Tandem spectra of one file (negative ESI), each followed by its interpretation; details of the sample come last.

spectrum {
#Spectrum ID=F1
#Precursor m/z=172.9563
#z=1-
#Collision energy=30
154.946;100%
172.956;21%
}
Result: Tentative composition C7H3Cl2O-. Possibly formed in the source. Estimated probability 0.82. Retention 1.5 min.

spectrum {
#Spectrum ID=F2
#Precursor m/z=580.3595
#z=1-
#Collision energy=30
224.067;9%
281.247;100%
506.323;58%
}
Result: Tentatively the lipid LPC 18:1 (C26H52NO7P, [M+CH3COO]-). Estimated probability 0.56. Retention 1.5 min.
Fragment ions: m/z 506.323 C25H49NO7P-; m/z 281.247 C18H33O2-; m/z 224.067 C7H15NO5P-

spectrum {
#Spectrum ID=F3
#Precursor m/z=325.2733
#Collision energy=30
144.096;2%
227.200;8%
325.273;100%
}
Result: The ion is C20H37O3-. This scan alone may not settle the call. Estimated probability 0.93. Retention 1.5 min.
Fragment ions: m/z 325.273 C20H37O3- (precursor); m/z 227.200 C14H27O2-

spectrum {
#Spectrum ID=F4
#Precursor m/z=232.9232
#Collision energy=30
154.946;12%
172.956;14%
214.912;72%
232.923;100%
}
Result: Likely inorganic or metal-containing ion. Estimated probability 0.80. Retention 1.5 min.

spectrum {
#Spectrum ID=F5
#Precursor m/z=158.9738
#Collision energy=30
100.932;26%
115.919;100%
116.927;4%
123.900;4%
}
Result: Likely inorganic or metal-containing ion. Estimated probability 0.80. Retention 1.5 min.

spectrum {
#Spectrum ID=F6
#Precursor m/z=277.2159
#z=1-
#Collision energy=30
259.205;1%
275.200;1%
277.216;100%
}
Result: Ion C18H29O2-, likely [M-H]- of C18H30O2; structure open. This scan alone may not settle the call. Estimated probability 0.71. Retention 1.5 min.
Fragment ions: m/z 277.216 C18H29O2- (precursor); m/z 259.205 C18H27O-

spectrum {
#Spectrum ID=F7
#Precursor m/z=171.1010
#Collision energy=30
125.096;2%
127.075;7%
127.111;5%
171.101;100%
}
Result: Tentative composition C9H15O3-. Estimated probability 0.77. Retention 1.5 min.
Fragment ions: m/z 171.101 C9H15O3- (precursor); m/z 127.111 C8H15O-; m/z 127.075 C7H11O2-; m/z 125.096 C8H13O-

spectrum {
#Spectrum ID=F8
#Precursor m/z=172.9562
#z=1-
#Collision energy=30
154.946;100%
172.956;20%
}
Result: Tentative composition C7H3Cl2O-. Possibly formed in the source. Estimated probability 0.85. Retention 1.6 min.

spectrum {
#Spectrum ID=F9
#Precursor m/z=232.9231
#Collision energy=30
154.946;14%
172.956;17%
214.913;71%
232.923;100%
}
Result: Likely inorganic or metal-containing ion. Estimated probability 0.80. Retention 1.6 min.

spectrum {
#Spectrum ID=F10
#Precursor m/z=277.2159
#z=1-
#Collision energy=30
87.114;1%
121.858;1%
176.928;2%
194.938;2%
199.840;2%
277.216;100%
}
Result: Tentative composition C18H29O2-. Retention 1.6 min.

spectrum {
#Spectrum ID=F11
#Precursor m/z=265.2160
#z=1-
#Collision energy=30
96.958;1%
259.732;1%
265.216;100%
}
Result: Tentative composition C17H29O2-. This scan alone may not settle the call. Retention 1.6 min.

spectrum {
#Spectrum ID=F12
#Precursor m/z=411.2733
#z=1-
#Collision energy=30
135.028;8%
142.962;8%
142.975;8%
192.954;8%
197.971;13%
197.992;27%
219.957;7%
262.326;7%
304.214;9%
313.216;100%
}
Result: The ion is C23H39O6-. This scan alone may not settle the call. Estimated probability 0.95. Retention 1.6 min.
Fragment ions: m/z 313.216 C21H29O2-

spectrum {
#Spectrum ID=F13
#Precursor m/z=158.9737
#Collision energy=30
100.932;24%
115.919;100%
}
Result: Likely inorganic or metal-containing ion. Estimated probability 0.80. Retention 1.6 min.

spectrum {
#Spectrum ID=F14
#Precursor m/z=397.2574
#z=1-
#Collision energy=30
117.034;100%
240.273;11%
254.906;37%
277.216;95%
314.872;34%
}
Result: Tentative composition C22H37O6-. This scan alone may not settle the call. Estimated probability 0.81. Retention 1.6 min.
Fragment ions: m/z 277.216 C18H29O2-; m/z 117.034 C8H5O-

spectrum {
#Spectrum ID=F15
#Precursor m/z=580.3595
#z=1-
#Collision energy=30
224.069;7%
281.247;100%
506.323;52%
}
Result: Tentatively the lipid LPC 18:1 (C26H52NO7P, [M+CH3COO]-). Estimated probability 0.57. Retention 1.6 min.
Fragment ions: m/z 506.323 C25H49NO7P-; m/z 281.247 C18H33O2-

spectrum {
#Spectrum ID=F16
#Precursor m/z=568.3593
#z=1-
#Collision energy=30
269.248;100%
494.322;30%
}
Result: The ion is C27H55NO9P-. This scan alone may not settle the call. Estimated probability 0.97. Retention 1.6 min.
Fragment ions: m/z 494.322 C24H49NO7P-; m/z 269.248 C17H33O2-

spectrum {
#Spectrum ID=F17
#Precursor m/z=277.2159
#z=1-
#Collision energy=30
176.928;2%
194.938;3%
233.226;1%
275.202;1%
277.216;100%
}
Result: Tentative composition C18H29O2-. Retention 1.6 min.

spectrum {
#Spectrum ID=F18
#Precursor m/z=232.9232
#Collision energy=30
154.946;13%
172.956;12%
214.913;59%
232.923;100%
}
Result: Likely inorganic or metal-containing ion. Estimated probability 0.80. Retention 1.6 min.

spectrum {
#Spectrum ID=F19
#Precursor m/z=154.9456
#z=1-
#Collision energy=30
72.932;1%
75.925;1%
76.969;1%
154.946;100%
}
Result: Tentative composition C7HCl2-. Possibly formed in the source. Retention 1.6 min.

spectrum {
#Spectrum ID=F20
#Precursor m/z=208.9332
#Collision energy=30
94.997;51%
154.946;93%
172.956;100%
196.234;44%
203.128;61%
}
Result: Tentative composition C7H4Cl3O-. Estimated probability 0.82. Retention 1.7 min.
Fragment ions: m/z 172.956 C7H3Cl2O-

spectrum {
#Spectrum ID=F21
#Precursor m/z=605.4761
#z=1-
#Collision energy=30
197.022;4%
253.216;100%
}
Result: Tentative composition C37H65O6-. Estimated probability 0.84. Retention 1.7 min.
Fragment ions: m/z 253.216 C16H29O2-

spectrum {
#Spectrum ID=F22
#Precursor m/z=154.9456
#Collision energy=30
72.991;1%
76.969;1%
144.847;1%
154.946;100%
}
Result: Likely inorganic or metal-containing ion. Estimated probability 0.80. Retention 1.7 min.

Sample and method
Sample origin: Homo sapiens
Instrument: Thermo Q Exactive Plus Orbitrap
Sample: material: jejunum lumen supernatant; method: CSH, negative mode; time: time point 8; factor: Time point 8
Data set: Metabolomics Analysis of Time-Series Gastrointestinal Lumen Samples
